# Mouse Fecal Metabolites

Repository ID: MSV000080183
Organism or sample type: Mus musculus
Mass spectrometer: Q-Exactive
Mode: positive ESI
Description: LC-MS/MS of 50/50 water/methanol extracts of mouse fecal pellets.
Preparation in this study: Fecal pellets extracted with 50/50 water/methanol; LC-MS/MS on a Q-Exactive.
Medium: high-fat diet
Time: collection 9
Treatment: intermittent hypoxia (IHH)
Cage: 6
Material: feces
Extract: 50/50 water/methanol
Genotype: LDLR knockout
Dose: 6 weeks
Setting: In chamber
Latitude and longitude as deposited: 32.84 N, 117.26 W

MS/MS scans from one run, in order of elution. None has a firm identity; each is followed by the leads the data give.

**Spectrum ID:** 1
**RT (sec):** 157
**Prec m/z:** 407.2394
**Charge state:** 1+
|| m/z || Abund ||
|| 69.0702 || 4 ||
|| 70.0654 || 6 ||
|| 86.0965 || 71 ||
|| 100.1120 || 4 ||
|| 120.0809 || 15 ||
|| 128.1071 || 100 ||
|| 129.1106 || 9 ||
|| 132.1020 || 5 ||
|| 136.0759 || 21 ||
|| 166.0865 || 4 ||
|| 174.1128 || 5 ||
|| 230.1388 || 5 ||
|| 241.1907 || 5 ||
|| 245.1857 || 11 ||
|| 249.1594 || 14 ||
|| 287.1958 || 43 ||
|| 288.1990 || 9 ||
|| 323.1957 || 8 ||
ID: Tentative formulas, best first: C18H35N2O8+, score 0.11. Precursor loses C6H10O5 to 245.1857. Low-mass fragments fit 120.0809 C8H10N+, 86.0965 C5H12N+, 70.0654 C4H8N+. Often a marker: 120.0809 (phenylalanine immonium), 86.0965 (leucine or isoleucine immonium); isomers are possible.

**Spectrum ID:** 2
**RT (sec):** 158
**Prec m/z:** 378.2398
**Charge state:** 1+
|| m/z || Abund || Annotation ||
|| 70.0654 || 15 || C4H8N+ ||
|| 72.0810 || 36 || C4H10N+ ||
|| 74.0602 || 5 || C3H8NO+ ||
|| 86.0965 || 100 || C5H12N+ ||
|| 87.1006 || 5 ||  ||
|| 120.0809 || 42 || C8H10N+ ||
|| 126.0221 || 11 ||  ||
|| 166.0864 || 7 || C9H12NO2+ ||
|| 176.1072 || 10 || C11H14NO+ ||
|| 185.1650 || 61 || C10H21N2O+ ||
|| 186.1686 || 7 ||  ||
|| 187.1443 || 21 || C9H19N2O2+ ||
|| 213.1598 || 21 || C11H21N2O2+ ||
|| 215.1392 || 5 || C10H19N2O3+ ||
|| 221.1286 || 10 || C12H17N2O2+ ||
|| 233.1675 || 8 ||  ||
|| 249.1230 || 7 || C13H17N2O3+ ||
|| 281.1540 || 5 || C19H21O2+ (CH11N3O2 lost) ||
ID: [M+H]+ of C20H31N3O4; a weak lead is Val-Ile-Phe, CCC(C)C(NC(=O)C(N)C(C)C)C(=O)NC(Cc1ccccc1)C(=O)O or something close to it. Class: Polypeptides.
Ranked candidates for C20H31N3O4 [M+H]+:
  Val-Leu-Phe, CC(C)CC(NC(=O)C(N)C(C)C)C(=O)NC(Cc1ccccc1)C(=O)O: 0.19
  Val-Ile-Phe, CCC(C)C(NC(=O)C(N)C(C)C)C(=O)NC(Cc1ccccc1)C(=O)O: 0.08
  none of these: 0.73

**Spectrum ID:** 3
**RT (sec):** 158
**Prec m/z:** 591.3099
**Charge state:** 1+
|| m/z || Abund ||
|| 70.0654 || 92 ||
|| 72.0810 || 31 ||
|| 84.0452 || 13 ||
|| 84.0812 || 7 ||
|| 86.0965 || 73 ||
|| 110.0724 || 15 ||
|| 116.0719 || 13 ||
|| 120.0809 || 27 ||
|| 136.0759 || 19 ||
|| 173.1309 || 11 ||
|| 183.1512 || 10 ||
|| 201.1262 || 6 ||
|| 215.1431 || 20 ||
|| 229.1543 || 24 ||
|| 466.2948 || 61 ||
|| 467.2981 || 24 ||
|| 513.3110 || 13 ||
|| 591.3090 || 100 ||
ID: Tentative formulas, best first: C31H47N2O7S+, score 0.09. Low-mass fragments fit 120.0809 C8H10N+, 86.0965 C5H12N+, 84.0812 C5H10N+, 84.0452 C4H6NO+, 72.0810 C4H10N+, 70.0654 C4H8N+. Often a marker: 120.0809 (phenylalanine immonium), 86.0965 (leucine or isoleucine immonium), 70.0654 (proline immonium); isomers are possible.

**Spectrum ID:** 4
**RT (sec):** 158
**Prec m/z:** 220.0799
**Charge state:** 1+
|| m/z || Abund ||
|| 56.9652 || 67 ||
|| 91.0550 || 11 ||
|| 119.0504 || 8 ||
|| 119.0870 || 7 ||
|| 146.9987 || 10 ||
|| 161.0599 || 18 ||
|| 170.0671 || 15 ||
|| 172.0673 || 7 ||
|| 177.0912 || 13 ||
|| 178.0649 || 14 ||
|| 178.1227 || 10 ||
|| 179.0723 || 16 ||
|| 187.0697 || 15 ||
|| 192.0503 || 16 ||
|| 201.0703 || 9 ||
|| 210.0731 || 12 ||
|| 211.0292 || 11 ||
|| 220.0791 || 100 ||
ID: Low-mass fragments fit 91.0550 C7H7+. Often a marker: 91.0550 (benzyl or tropylium); isomers are possible.

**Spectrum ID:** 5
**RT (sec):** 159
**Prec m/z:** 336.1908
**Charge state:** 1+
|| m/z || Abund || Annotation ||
|| 70.0654 || 6 || C4H8N+ ||
|| 86.0964 || 69 || C5H12N+ ||
|| 87.0997 || 5 ||  ||
|| 93.0699 || 4 ||  ||
|| 120.0809 || 73 || C8H10N+ ||
|| 121.0843 || 7 ||  ||
|| 126.0221 || 13 ||  ||
|| 132.1019 || 5 || C6H14NO2+ ||
|| 143.1180 || 100 || C7H15N2O+ ||
|| 144.1219 || 8 ||  ||
|| 149.1326 || 5 || C11H17+ ||
|| 164.0701 || 5 || C9H10NO2+ ||
|| 166.0862 || 34 || C9H12NO2+ ||
|| 167.0897 || 5 ||  ||
|| 171.1126 || 19 || C8H15N2O2+ ||
|| 177.1023 || 29 || C10H13N2O+ ||
|| 178.1062 || 4 ||  ||
|| 205.0969 || 7 || C11H13N2O2+ ||
ID: [M+H]+ of C17H25N3O4; a weak lead is Gly-Leu-Phe, CC(C)CC(NC(=O)CN)C(=O)NC(Cc1ccccc1)C(=O)O or something close to it.
Ranked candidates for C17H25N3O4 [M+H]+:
  Gly-Leu-Phe, CC(C)CC(NC(=O)CN)C(=O)NC(Cc1ccccc1)C(=O)O: 0.29
  Gly-Phe-Leu, CC(C)CC(NC(=O)C(Cc1ccccc1)NC(=O)CN)C(=O)O: 0.05
  Gly-Phe-Ile, CCC(C)C(NC(=O)C(Cc1ccccc1)NC(=O)CN)C(=O)O: 0.05
  Gly-Ile-Phe, CCC(C)C(NC(=O)CN)C(=O)NC(Cc1ccccc1)C(=O)O: 0.05
  none of these: 0.56

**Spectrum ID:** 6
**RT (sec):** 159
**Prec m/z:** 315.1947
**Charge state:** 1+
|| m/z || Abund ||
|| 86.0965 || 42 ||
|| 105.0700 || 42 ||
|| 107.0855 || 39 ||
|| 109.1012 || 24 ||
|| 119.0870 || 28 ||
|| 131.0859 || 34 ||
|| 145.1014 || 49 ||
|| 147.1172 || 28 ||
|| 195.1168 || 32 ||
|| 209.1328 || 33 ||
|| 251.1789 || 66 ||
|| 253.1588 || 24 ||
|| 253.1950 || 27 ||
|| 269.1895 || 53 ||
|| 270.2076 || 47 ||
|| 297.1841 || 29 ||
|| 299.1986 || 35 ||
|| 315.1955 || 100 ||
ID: Precursor loses H2O to 297.1841, CH2O2 to 269.1895, CH2O2 + H2O to 251.1789. Low-mass fragments fit 147.1172 C11H15+, 145.1014 C11H13+, 131.0859 C10H11+, 109.1012 C8H13+, 107.0855 C8H11+, 105.0700 C8H9+, 86.0965 C5H12N+. Often a marker: 86.0965 (leucine or isoleucine immonium); isomers are possible.

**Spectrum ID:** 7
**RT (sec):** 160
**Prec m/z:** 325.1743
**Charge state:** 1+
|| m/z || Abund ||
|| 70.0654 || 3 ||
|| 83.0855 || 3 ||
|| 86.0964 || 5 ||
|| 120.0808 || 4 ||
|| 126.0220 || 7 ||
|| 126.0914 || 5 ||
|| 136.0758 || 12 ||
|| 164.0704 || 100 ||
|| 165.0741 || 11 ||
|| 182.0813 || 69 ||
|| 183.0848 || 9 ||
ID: Tentative formulas, best first: C16H25N2O5+, score 0.11.

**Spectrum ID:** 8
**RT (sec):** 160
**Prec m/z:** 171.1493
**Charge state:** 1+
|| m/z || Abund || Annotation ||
|| 55.0546 || 12 || C4H7+ ||
|| 72.0446 || 56 || C3H6NO+ (C6H13N lost) ||
|| 83.0856 || 16 || C6H11+ (C3H8N2O lost) ||
|| 86.0966 || 9 || C5H12N+ (C4H7NO lost) ||
|| 89.0709 || 90 || C3H9N2O+ (C6H10 lost) ||
|| 107.9513 || 3 ||  ||
|| 109.1024 || 5 ||  ||
|| 111.0451 || 3 ||  ||
|| 111.0814 || 3 ||  ||
|| 122.0193 || 17 ||  ||
|| 125.9620 || 4 ||  ||
|| 130.9666 || 12 ||  ||
|| 131.0866 || 3 ||  ||
|| 132.0049 || 3 ||  ||
|| 148.9773 || 22 ||  ||
|| 150.0142 || 30 ||  ||
|| 155.0719 || 3 ||  ||
|| 171.1491 || 100 || C9H19N2O+ (precursor) ||
ID: Tentatively 3-Cyclohexyl-1,1-dimethylurea, CN(C)C(=O)NC1CCCCC1 (C9H18N2O, [M+H]+).
Ranked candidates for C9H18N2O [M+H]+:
  3-Cyclohexyl-1,1-dimethylurea, CN(C)C(=O)NC1CCCCC1: 0.62
  none of these: 0.38

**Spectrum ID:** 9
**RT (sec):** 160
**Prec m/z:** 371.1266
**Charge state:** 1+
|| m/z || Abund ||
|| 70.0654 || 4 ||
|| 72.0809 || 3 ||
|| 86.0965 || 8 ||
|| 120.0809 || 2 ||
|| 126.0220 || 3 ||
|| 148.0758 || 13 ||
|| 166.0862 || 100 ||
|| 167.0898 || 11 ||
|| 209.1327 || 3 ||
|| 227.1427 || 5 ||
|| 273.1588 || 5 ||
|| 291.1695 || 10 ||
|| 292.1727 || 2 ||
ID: Tentative formulas, best first: C16H23N2O6S+, score 0.27. Precursor loses SO3 to 291.1695. Low-mass fragments fit 86.0965 C5H12N+.

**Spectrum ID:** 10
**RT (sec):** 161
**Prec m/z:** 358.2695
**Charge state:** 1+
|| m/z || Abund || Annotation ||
|| 70.0654 || 3 ||  ||
|| 72.0810 || 5 || C4H10N+ ||
|| 86.0964 || 100 || C5H12N+ ||
|| 87.0997 || 6 ||  ||
|| 116.0706 || 4 || C5H10NO2+ ||
|| 126.0220 || 3 ||  ||
|| 132.1020 || 3 ||  ||
|| 137.0599 || 22 || C8H9O2+ ||
|| 138.0633 || 2 ||  ||
|| 199.1806 || 38 || C11H23N2O+ ||
|| 200.1841 || 6 ||  ||
|| 204.0631 || 6 ||  ||
|| 227.1753 || 16 || C12H23N2O2+ ||
|| 228.1777 || 2 ||  ||
|| 245.1856 || 7 || C12H25N2O3+ ||
ID: Likely formula C18H35N3O4 ([M+H]+, ion C18H36N3O4+).
Ranked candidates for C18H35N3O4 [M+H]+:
  Leu-leu-leu, CC(C)CC(N)C(=O)NC(CC(C)C)C(=O)NC(CC(C)C)C(=O)O: 0.15
  Ile-Ile-Ile, CCC(C)C(N)C(=O)NC(C(=O)NC(C(=O)O)C(C)CC)C(C)CC: 0.04
  none of these: 0.81

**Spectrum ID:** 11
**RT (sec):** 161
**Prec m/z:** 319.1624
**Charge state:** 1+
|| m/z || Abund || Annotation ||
|| 70.0654 || 13 || C4H8N+ ||
|| 86.0964 || 18 || C5H12N+ ||
|| 124.0758 || 43 || C7H10NO+ ||
|| 126.0220 || 17 ||  ||
|| 126.0914 || 9 || C7H12NO+ ||
|| 150.0913 || 31 || C9H12NO+ ||
|| 178.0863 || 24 || C10H12NO2+ ||
|| 180.1016 || 12 || C10H14NO2+ ||
|| 195.0891 || 32 || C10H13NO3+• ||
|| 196.0969 || 47 || C10H14NO3+ ||
|| 241.0965 || 10 ||  ||
|| 257.1645 || 38 ||  ||
|| 283.1111 || 9 ||  ||
|| 283.1460 || 12 ||  ||
|| 301.1528 || 54 || C15H22N2NaO3+ (H2O lost) ||
|| 302.1592 || 11 || C15H23N2NaO3+• ||
|| 303.1948 || 17 ||  ||
|| 319.1637 || 100 || C15H24N2NaO4+ (precursor) ||
ID: Ion formula probably C15H24N2NaO4+. This ion alone may not settle the call.

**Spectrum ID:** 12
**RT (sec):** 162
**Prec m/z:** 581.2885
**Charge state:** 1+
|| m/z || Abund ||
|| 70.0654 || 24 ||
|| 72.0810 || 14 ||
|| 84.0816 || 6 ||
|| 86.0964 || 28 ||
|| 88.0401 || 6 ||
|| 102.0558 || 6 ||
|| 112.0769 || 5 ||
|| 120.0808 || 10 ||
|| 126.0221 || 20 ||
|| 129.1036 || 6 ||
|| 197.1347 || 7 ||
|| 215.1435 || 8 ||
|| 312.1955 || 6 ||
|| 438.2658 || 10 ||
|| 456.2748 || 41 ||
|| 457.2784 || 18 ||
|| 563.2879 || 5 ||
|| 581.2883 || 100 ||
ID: Low-mass fragments fit 120.0808 C8H10N+, 102.0558 C4H8NO2+, 88.0401 C3H6NO2+, 86.0964 C5H12N+, 84.0816 C5H10N+, 72.0810 C4H10N+, 70.0654 C4H8N+. Often a marker: 120.0808 (phenylalanine immonium), 86.0964 (leucine or isoleucine immonium), 70.0654 (proline immonium); isomers are possible.

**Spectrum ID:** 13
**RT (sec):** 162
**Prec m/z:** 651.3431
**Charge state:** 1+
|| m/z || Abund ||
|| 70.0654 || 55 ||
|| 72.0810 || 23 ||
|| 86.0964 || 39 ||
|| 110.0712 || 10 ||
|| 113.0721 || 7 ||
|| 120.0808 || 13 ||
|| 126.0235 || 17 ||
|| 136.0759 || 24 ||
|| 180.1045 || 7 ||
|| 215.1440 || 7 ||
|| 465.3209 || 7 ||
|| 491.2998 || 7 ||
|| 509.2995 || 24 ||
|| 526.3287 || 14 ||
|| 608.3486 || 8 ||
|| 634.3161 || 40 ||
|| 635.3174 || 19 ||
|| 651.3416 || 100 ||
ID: Precursor loses NH3 to 634.3161. Low-mass fragments fit 120.0808 C8H10N+, 86.0964 C5H12N+, 72.0810 C4H10N+, 70.0654 C4H8N+. Often a marker: 120.0808 (phenylalanine immonium), 86.0964 (leucine or isoleucine immonium), 70.0654 (proline immonium); isomers are possible.

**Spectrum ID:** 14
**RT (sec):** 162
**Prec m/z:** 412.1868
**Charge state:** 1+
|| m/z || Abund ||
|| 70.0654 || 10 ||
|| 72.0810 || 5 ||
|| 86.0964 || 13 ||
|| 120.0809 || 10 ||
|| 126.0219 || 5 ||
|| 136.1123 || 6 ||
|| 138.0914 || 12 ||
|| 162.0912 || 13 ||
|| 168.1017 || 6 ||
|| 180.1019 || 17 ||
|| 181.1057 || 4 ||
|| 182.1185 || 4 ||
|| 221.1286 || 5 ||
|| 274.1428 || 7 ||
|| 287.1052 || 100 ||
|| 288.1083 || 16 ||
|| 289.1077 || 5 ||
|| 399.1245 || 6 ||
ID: Tentative formulas, best first: C22H26N3O5+, score 0.62. The first would be C22H25N3O5 as [M+H]+. Under C22H26N3O5+: fragments: 287.1052 C20H15O2+, 274.1428 C16H20NO3+, 221.1286 C12H17N2O2+, 182.1185 C10H16NO2+, 180.1019 C10H14NO2+, 168.1017 C9H14NO2+, 162.0912 C10H12NO+, 138.0914 C8H12NO+, 136.1123 C9H14N+, 120.0809 C8H10N+, 86.0964 C5H12N+, 72.0810 C4H10N+, 70.0654 C4H8N+.

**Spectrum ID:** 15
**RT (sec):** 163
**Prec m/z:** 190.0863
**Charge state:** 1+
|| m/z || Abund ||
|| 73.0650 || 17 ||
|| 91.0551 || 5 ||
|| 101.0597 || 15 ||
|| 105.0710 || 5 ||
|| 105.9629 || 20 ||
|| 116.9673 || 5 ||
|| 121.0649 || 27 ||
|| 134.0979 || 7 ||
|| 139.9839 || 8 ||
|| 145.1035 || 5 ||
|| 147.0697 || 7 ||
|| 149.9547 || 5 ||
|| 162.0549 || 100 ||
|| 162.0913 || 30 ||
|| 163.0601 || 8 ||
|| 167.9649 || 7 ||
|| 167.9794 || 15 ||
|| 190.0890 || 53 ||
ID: Tentative formulas, best first: C11H12NO2+, score 0.85. The first would be C11H11NO2 as [M+H]+. Under C11H12NO2+: assigned ions: 162.0913 C10H12NO+, 162.0549 C9H8NO2+, 121.0649 C8H9O+, 101.0597 C5H9O2+, 91.0551 C7H7+. Precursor loses CO to 162.0913, C2H4 to 162.0549.

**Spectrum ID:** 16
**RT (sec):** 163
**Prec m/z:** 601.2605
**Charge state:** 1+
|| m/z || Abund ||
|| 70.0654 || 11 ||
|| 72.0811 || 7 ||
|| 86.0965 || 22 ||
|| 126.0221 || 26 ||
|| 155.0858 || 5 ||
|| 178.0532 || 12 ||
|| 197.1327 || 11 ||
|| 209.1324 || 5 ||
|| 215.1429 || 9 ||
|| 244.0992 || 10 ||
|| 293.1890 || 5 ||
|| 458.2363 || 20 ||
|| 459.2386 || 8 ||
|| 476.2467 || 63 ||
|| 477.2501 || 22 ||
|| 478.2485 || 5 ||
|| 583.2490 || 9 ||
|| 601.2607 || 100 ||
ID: Tentative formulas, best first: C27H41N2O13+, score 0.20. Precursor loses H2O to 583.2490. Low-mass fragments fit 155.0858 C12H11+, 86.0965 C5H12N+, 72.0811 C4H10N+, 70.0654 C4H8N+. Often a marker: 86.0965 (leucine or isoleucine immonium), 70.0654 (proline immonium); isomers are possible.

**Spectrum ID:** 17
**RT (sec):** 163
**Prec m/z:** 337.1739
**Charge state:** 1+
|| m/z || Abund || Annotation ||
|| 70.0654 || 3 ||  ||
|| 86.0965 || 4 || C5H12N+ ||
|| 124.0758 || 10 || C7H10NO+ ||
|| 126.0220 || 2 ||  ||
|| 136.0758 || 8 || C8H10NO+ ||
|| 164.0705 || 100 || C9H10NO2+ ||
|| 165.0741 || 11 ||  ||
|| 182.0814 || 86 || C9H12NO3+ ||
|| 183.0848 || 10 ||  ||
|| 213.0548 || 6 ||  ||
ID: Ion formula probably C17H25N2O5+. This scan alone may not settle the call.

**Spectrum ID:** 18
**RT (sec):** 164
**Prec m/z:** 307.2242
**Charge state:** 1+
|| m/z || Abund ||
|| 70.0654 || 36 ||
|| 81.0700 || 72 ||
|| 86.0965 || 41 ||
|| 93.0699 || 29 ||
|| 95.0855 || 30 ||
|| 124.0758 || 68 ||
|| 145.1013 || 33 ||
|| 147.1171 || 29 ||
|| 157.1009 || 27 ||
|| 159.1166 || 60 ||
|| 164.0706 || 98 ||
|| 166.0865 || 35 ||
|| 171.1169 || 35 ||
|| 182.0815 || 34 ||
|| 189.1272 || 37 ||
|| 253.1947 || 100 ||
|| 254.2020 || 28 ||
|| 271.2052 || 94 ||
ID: Low-mass fragments fit 95.0855 C7H11+, 93.0699 C7H9+, 86.0965 C5H12N+, 81.0700 C6H9+, 70.0654 C4H8N+. Often a marker: 86.0965 (leucine or isoleucine immonium), 70.0654 (proline immonium); isomers are possible.

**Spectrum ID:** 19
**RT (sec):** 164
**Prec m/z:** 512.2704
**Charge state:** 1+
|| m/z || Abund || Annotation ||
|| 70.0654 || 80 || C4H8N+ ||
|| 72.0810 || 30 || C4H10N+ ||
|| 86.0964 || 92 || C5H12N+ ||
|| 120.0810 || 35 || C8H10N+ ||
|| 126.0221 || 100 || C2H8NO3S+ ||
|| 180.1019 || 18 || C10H14NO2+ ||
|| 185.1296 || 22 ||  ||
|| 208.0638 || 23 || C7H14NO4S+ ||
|| 209.1327 || 32 || C16H17+ ||
|| 215.1432 || 20 || C15H19O+ ||
|| 229.1553 || 27 ||  ||
|| 307.2421 || 18 || C23H31+ ||
|| 325.2531 || 17 || C23H33O+ ||
|| 333.2208 || 37 || C24H29O+ ||
|| 335.2357 || 23 || C24H31O+ ||
|| 351.2319 || 25 || C24H31O2+ ||
|| 353.2476 || 30 || C24H33O2+ ||
|| 496.2745 || 21 ||  ||
ID: Ion formula probably C26H42NO7S+. This scan alone may not settle the call.

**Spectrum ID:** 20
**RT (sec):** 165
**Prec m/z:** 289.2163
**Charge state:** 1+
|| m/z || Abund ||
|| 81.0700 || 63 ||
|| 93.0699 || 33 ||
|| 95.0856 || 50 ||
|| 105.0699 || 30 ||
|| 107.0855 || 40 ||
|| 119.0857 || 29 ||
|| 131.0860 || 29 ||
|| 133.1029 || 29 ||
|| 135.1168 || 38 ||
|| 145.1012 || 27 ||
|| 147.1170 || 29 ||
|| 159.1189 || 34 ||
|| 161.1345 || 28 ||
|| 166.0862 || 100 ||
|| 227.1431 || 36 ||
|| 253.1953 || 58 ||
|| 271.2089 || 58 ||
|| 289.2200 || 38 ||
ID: Precursor loses 2 H2O to 253.1953. Low-mass fragments fit 147.1170 C11H15+, 145.1012 C11H13+, 135.1168 C10H15+, 131.0860 C10H11+, 119.0857 C9H11+, 107.0855 C8H11+, 105.0699 C8H9+, 95.0856 C7H11+, 93.0699 C7H9+, 81.0700 C6H9+.

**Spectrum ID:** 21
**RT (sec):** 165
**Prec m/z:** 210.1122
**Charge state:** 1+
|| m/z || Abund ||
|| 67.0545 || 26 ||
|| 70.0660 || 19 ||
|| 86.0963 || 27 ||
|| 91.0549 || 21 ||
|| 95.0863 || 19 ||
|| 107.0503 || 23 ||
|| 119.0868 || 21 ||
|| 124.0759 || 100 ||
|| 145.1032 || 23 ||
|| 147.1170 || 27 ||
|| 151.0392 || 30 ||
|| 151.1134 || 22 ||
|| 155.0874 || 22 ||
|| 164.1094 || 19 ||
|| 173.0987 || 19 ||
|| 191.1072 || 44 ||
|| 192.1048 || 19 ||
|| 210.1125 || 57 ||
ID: Ion formula C11H16NO3+; adduct and structure open.

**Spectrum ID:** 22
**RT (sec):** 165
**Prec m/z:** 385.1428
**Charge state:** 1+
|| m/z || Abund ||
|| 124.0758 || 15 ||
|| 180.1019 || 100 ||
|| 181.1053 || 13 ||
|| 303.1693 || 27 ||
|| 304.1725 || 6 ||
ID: Tentative formulas, best first: C17H25N2O6S+, score 0.40.

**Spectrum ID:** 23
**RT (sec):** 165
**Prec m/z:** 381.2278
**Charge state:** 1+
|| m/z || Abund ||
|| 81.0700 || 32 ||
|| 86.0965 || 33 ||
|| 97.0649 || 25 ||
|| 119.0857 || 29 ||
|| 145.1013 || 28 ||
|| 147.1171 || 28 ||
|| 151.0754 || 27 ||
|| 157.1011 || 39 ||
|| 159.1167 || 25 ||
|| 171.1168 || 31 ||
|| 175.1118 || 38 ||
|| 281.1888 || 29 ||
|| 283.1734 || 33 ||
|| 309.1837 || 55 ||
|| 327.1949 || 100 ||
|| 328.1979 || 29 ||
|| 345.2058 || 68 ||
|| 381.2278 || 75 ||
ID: Tentative formulas, best first: C22H29N4O2+, score 0.27. Precursor loses 2 H2O to 345.2058, 3 H2O to 327.1949. Low-mass fragments fit 171.1168 C13H15+, 159.1167 C12H15+, 157.1011 C12H13+, 147.1171 C11H15+, 145.1013 C11H13+, 119.0857 C9H11+, 86.0965 C5H12N+, 81.0700 C6H9+. Often a marker: 86.0965 (leucine or isoleucine immonium); isomers are possible.

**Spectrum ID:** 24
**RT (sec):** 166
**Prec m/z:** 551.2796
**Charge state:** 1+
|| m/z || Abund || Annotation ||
|| 70.0654 || 9 || C4H8N+ ||
|| 72.0810 || 5 || C4H10N+ ||
|| 82.0652 || 5 || C5H8N+ ||
|| 86.0973 || 9 || C5H12N+ ||
|| 126.0220 || 20 ||  ||
|| 128.0707 || 10 || C6H10NO2+ ||
|| 180.1018 || 11 || C10H14NO2+ ||
|| 197.1331 || 7 || C15H17+ ||
|| 208.0641 || 4 || C13H8N2O+• ||
|| 215.1461 || 6 ||  ||
|| 303.1686 || 6 ||  ||
|| 326.2061 || 6 ||  ||
|| 408.2529 || 13 ||  ||
|| 409.2581 || 5 ||  ||
|| 426.2636 || 34 ||  ||
|| 427.2685 || 10 ||  ||
|| 533.2689 || 9 || C25H37N6O7+ (H2O lost) ||
|| 551.2791 || 100 || C25H39N6O8+ (precursor) ||
ID: Ion formula probably C25H39N6O8+. This spectrum alone may not be enough to confirm it.
Ranked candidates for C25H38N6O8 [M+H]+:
  CC(C)CC(N)C(=O)NC(CCC(N)=O)C(=O)NCC(=O)NC(Cc1ccccc1)C(=O)NC(CO)C(=O)O (in silico): 0.11
  none of these: 0.89

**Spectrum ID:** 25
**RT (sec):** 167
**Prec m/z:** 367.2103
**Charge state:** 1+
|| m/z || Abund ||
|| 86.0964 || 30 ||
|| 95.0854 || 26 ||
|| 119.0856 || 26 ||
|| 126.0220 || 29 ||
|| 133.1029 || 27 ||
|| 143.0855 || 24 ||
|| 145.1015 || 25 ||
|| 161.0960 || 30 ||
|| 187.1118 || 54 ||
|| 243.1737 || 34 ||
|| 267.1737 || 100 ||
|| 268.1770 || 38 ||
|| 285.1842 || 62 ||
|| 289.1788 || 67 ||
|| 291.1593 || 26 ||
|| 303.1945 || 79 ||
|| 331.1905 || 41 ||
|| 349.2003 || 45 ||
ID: Precursor loses H2O to 349.2003, 2 H2O to 331.1905, CH2O2 + H2O to 303.1945. Low-mass fragments fit 145.1015 C11H13+, 143.0855 C11H11+, 119.0856 C9H11+, 95.0854 C7H11+, 86.0964 C5H12N+. Often a marker: 86.0964 (leucine or isoleucine immonium); isomers are possible.
